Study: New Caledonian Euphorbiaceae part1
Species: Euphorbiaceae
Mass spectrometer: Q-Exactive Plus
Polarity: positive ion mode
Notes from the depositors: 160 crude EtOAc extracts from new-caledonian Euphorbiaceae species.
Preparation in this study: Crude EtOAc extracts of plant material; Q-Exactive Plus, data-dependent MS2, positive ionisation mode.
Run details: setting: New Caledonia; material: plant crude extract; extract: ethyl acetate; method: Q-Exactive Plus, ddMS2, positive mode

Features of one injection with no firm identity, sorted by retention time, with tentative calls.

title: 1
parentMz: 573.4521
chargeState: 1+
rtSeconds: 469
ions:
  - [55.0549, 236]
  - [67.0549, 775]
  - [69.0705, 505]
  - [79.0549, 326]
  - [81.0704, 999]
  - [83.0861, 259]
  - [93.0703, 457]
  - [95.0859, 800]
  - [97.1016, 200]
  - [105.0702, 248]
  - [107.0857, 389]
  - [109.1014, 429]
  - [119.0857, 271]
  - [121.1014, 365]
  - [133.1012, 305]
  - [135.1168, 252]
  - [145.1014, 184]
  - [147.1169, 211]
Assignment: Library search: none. No formula scored well. Low-mass fragments fit 147.1169 C11H15+, 145.1014 C11H13+, 135.1168 C10H15+, 133.1012 C10H13+, 119.0857 C9H11+, 109.1014 C8H13+, 107.0857 C8H11+, 105.0702 C8H9+, 97.1016 C7H13+, 95.0859 C7H11+, 93.0703 C7H9+, 83.0861 C6H11+, 81.0704 C6H9+, 79.0549 C6H7+, 69.0705 C5H9+, 67.0549 C5H7+.

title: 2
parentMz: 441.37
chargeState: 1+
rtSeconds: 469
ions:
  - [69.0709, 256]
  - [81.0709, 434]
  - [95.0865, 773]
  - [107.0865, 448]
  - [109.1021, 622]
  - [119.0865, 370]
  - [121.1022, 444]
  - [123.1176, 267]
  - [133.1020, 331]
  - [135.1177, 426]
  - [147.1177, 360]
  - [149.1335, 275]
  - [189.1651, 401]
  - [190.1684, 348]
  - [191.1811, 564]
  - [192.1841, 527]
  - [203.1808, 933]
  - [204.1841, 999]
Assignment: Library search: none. No formula scored well. Low-mass fragments fit 133.1020 C10H13+, 123.1176 C9H15+.

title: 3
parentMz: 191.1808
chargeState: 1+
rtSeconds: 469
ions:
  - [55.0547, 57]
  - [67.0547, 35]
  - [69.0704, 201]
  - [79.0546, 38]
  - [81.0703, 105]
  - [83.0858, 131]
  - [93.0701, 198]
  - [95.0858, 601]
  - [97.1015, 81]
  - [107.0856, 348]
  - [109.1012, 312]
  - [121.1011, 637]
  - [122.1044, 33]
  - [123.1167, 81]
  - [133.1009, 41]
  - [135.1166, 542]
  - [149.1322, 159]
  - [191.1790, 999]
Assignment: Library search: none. No formula scored well. Low-mass fragments fit 149.1322 C11H17+, 135.1166 C10H15+, 133.1009 C10H13+, 123.1167 C9H15+, 109.1012 C8H13+, 107.0856 C8H11+, 97.1015 C7H13+, 95.0858 C7H11+, 93.0701 C7H9+, 83.0858 C6H11+, 81.0703 C6H9+, 79.0546 C6H7+, 69.0704 C5H9+, 67.0547 C5H7+, 55.0547 C4H7+.

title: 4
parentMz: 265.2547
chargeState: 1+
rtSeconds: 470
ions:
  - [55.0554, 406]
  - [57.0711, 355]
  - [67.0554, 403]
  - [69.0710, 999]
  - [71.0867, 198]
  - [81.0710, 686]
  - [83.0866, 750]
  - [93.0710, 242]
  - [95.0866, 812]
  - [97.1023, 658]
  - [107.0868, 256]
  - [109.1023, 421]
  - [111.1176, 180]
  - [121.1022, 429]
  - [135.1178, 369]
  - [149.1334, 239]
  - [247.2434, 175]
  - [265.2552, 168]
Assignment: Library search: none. No formula scored well. Low-mass fragments fit 111.1176 C8H15+.

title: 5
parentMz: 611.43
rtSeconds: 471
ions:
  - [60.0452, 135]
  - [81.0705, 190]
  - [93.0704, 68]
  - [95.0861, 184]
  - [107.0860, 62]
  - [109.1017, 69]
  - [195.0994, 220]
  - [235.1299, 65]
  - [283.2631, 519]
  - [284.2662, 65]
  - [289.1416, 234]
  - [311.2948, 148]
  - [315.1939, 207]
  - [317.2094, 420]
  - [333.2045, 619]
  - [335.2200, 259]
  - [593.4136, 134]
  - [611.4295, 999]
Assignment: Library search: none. No formula scored well. Low-mass fragments fit 109.1017 C8H13+, 107.0860 C8H11+, 95.0861 C7H11+, 93.0704 C7H9+, 81.0705 C6H9+.

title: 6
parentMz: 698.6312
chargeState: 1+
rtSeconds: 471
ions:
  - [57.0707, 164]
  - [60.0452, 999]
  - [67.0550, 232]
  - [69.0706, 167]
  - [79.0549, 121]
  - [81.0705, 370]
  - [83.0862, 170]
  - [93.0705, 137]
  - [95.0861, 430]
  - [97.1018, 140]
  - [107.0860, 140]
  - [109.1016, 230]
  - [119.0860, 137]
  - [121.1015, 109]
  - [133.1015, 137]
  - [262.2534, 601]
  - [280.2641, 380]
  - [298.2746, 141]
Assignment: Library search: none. No formula scored well. Low-mass fragments fit 133.1015 C10H13+, 119.0860 C9H11+, 109.1016 C8H13+, 107.0860 C8H11+, 97.1018 C7H13+, 95.0861 C7H11+, 93.0705 C7H9+, 83.0862 C6H11+, 81.0705 C6H9+, 79.0549 C6H7+.

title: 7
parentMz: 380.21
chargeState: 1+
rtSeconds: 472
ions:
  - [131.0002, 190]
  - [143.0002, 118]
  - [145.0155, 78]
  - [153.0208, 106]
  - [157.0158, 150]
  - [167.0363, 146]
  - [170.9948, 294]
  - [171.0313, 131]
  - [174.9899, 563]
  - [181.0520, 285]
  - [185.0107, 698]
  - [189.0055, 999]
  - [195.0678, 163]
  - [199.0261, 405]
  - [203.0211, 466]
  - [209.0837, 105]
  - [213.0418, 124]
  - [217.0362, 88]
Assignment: Reads as metal adduct ion.

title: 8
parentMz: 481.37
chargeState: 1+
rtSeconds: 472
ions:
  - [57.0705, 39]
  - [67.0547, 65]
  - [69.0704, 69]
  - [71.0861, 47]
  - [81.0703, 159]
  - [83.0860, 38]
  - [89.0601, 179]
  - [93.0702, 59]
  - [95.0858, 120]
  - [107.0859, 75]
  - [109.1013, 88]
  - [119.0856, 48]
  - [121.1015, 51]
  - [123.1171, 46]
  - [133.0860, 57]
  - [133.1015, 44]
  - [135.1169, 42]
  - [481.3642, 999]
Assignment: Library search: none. No formula scored well. Low-mass fragments fit 135.1169 C10H15+, 133.1015 C10H13+, 133.0860 C6H13O3+, 123.1171 C9H15+, 119.0856 C9H11+, 109.1013 C8H13+, 107.0859 C8H11+, 95.0858 C7H11+, 93.0702 C7H9+, 89.0601 C4H9O2+, 83.0860 C6H11+, 81.0703 C6H9+, 71.0861 C5H11+, 69.0704 C5H9+, 67.0547 C5H7+, 57.0705 C4H9+. Commonly read as 133.0860 (polyethylene glycol unit), 89.0601 (polyethylene glycol unit), though other structures fit.

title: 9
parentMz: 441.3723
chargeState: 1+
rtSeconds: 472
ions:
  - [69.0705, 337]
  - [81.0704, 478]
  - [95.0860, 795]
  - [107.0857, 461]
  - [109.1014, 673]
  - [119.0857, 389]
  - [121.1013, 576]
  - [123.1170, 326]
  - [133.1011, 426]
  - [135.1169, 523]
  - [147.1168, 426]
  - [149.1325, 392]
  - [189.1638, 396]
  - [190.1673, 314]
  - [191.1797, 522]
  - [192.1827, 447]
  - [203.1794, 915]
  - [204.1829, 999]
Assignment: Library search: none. No formula scored well. Low-mass fragments fit 149.1325 C11H17+, 147.1168 C11H15+, 135.1169 C10H15+, 133.1011 C10H13+, 123.1170 C9H15+, 119.0857 C9H11+, 109.1014 C8H13+, 107.0857 C8H11+, 95.0860 C7H11+, 81.0704 C6H9+, 69.0705 C5H9+.

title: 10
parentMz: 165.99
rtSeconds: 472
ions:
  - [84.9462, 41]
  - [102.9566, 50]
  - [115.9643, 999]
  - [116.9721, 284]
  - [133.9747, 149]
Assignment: Reads as inorganic or metal-containing ion.

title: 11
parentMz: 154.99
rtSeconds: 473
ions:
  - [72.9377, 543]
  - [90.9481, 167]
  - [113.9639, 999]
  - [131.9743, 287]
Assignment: Reads as inorganic or metal-containing ion.

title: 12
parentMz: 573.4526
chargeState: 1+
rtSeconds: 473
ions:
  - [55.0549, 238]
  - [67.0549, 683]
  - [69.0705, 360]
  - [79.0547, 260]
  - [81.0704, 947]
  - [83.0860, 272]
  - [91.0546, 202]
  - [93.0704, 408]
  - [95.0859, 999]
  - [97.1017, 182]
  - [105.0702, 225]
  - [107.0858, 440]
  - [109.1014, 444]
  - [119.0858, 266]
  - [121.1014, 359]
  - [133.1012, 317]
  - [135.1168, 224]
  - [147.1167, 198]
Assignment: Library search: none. No formula scored well. Low-mass fragments fit 147.1167 C11H15+, 135.1168 C10H15+, 133.1012 C10H13+, 119.0858 C9H11+, 109.1014 C8H13+, 107.0858 C8H11+, 105.0702 C8H9+, 97.1017 C7H13+, 95.0859 C7H11+, 93.0704 C7H9+, 91.0546 C7H7+, 83.0860 C6H11+, 81.0704 C6H9+, 79.0547 C6H7+, 69.0705 C5H9+, 67.0549 C5H7+, 55.0549 C4H7+. Commonly read as 91.0546 (benzyl or tropylium), though other structures fit.

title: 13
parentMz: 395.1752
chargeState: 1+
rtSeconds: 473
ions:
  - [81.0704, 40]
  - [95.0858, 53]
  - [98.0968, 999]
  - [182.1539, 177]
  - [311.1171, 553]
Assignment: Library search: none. No formula scored well. Low-mass fragments fit 98.0968 C6H12N+, 95.0858 C7H11+.

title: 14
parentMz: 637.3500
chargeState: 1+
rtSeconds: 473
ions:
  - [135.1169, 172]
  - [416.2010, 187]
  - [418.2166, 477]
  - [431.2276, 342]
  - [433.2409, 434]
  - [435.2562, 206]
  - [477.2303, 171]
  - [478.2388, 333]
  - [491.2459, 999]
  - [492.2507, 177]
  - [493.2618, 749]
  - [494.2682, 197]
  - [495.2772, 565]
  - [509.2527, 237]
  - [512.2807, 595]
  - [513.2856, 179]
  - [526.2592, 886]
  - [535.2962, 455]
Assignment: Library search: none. No formula scored well. Low-mass fragments fit 135.1169 C10H15+.

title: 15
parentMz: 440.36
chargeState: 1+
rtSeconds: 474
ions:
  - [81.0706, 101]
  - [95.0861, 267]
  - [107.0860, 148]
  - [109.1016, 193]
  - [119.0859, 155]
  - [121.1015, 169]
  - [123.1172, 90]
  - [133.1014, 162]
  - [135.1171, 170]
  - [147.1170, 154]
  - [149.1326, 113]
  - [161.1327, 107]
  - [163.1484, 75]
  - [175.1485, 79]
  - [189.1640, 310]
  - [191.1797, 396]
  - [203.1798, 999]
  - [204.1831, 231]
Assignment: Ion formula probably C30H47O2+. What was isolated is the M+1 isotope of that ion.

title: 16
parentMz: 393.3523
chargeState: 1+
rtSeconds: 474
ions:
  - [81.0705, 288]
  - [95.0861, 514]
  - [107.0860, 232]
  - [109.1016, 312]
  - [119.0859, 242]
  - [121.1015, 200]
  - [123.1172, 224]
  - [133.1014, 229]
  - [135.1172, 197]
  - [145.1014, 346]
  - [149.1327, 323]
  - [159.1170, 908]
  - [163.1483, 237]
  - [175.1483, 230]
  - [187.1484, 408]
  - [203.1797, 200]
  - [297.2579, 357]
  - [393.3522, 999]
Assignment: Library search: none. No formula scored well. Low-mass fragments fit 163.1483 C12H19+, 159.1170 C12H15+, 149.1327 C11H17+, 145.1014 C11H13+, 135.1172 C10H15+, 133.1014 C10H13+, 123.1172 C9H15+, 119.0859 C9H11+, 109.1016 C8H13+, 107.0860 C8H11+, 95.0861 C7H11+, 81.0705 C6H9+.

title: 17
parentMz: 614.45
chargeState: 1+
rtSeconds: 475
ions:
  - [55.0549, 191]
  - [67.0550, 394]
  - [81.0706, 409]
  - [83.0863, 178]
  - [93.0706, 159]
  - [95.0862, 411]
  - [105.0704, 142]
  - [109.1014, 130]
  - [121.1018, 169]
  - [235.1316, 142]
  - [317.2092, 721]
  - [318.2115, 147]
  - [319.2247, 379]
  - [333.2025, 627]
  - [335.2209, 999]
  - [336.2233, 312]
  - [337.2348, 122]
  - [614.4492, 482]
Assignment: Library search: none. No formula scored well. Low-mass fragments fit 109.1014 C8H13+, 105.0704 C8H9+, 95.0862 C7H11+, 93.0706 C7H9+, 81.0706 C6H9+, 55.0549 C4H7+.

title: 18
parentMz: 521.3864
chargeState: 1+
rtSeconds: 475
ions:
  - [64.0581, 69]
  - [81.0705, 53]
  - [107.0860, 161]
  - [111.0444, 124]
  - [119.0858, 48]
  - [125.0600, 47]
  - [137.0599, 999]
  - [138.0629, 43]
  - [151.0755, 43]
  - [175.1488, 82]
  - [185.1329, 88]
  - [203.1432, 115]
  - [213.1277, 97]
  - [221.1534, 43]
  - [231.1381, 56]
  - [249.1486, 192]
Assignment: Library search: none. No formula scored well. Low-mass fragments fit 111.0444 C6H7O2+, 107.0860 C8H11+, 81.0705 C6H9+.

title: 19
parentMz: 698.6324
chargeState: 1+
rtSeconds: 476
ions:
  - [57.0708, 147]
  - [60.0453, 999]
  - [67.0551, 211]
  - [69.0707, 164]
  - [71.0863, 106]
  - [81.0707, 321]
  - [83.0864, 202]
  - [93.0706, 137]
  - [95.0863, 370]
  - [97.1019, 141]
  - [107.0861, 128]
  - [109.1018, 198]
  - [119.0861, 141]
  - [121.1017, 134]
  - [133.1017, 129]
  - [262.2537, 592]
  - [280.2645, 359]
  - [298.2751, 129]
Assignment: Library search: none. No formula scored well. Low-mass fragments fit 133.1017 C10H13+, 119.0861 C9H11+, 109.1018 C8H13+, 107.0861 C8H11+, 97.1019 C7H13+, 95.0863 C7H11+, 93.0706 C7H9+.

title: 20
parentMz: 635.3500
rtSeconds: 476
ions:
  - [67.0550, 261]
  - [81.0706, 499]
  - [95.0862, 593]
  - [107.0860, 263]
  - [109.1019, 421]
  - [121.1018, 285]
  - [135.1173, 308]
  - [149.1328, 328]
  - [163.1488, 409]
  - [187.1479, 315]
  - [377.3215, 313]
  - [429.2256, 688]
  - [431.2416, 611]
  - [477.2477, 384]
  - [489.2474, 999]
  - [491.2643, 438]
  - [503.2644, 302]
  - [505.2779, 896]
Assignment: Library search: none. No formula scored well. Low-mass fragments fit 163.1488 C12H19+, 149.1328 C11H17+, 135.1173 C10H15+, 109.1019 C8H13+, 107.0860 C8H11+, 95.0862 C7H11+, 81.0706 C6H9+.

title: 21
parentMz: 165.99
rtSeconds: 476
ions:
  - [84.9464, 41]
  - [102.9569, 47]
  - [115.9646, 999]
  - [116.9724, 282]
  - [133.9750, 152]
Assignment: Reads as inorganic or metal-containing ion.

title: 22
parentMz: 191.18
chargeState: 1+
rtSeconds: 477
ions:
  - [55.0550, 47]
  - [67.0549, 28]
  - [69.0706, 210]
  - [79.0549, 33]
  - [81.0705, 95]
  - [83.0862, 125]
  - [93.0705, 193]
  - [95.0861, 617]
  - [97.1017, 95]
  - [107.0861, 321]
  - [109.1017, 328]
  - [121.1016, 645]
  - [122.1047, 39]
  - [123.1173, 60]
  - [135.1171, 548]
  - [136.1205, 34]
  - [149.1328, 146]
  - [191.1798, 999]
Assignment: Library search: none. No formula scored well. Low-mass fragments fit 149.1328 C11H17+, 135.1171 C10H15+, 123.1173 C9H15+, 109.1017 C8H13+, 107.0861 C8H11+, 97.1017 C7H13+, 95.0861 C7H11+, 93.0705 C7H9+, 83.0862 C6H11+, 81.0705 C6H9+, 79.0549 C6H7+.

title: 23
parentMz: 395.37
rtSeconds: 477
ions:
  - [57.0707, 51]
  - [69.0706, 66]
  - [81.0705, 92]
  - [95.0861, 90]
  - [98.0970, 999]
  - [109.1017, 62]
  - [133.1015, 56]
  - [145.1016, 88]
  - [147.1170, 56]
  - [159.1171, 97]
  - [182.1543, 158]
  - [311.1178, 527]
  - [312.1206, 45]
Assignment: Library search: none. No formula scored well. Low-mass fragments fit 159.1171 C12H15+, 147.1170 C11H15+, 145.1016 C11H13+, 133.1015 C10H13+, 109.1017 C8H13+, 98.0970 C6H12N+, 95.0861 C7H11+, 81.0705 C6H9+.

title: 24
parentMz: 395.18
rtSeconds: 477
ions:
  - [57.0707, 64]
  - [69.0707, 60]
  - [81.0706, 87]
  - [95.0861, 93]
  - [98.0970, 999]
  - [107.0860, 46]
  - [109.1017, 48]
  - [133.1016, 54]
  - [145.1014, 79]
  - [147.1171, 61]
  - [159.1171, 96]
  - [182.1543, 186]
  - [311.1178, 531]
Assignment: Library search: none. No formula scored well. Low-mass fragments fit 159.1171 C12H15+, 147.1171 C11H15+, 145.1014 C11H13+, 133.1016 C10H13+, 98.0970 C6H12N+, 95.0861 C7H11+, 81.0706 C6H9+.

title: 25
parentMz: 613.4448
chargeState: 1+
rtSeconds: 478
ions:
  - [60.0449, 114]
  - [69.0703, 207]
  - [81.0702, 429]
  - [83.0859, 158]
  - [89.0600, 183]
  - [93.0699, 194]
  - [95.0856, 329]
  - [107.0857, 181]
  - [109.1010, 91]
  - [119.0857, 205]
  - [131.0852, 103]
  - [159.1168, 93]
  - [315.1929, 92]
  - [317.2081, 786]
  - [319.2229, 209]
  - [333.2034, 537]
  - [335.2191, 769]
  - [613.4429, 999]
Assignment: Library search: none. No formula scored well. Low-mass fragments fit 159.1168 C12H15+, 131.0852 C10H11+, 119.0857 C9H11+, 109.1010 C8H13+, 107.0857 C8H11+, 95.0856 C7H11+, 93.0699 C7H9+, 89.0600 C4H9O2+, 83.0859 C6H11+, 81.0702 C6H9+, 69.0703 C5H9+, 60.0449 C2H6NO+. Commonly read as 89.0600 (polyethylene glycol unit), though other structures fit.
